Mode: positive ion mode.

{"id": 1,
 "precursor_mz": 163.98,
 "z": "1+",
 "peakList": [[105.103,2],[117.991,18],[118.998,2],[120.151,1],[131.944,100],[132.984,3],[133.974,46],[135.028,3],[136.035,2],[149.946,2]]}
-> Likely inorganic or metal-containing ion. This scan alone may not settle the call. Confidence 0.78. Retention time: 17.0 min.

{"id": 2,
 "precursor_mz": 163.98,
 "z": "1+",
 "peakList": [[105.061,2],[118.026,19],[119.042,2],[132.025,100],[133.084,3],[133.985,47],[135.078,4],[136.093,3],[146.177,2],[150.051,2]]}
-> Likely inorganic or metal-containing ion. This scan alone may not settle the call. Confidence 0.78. Retention time: 17.0 min.

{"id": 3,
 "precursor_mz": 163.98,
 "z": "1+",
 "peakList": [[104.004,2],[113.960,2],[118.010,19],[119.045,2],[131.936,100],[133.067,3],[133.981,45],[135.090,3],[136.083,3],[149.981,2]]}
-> Likely inorganic or metal-containing ion. This scan alone may not settle the call. Confidence 0.78. Retention time: 17.0 min.

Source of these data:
Mass spectrometer: LTQ Orbitrap Velos (Thermo Scientific)
Run type: pooled QC
Project: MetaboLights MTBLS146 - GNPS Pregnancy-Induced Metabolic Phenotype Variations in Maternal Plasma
Keywords: Homo sapiens
Repository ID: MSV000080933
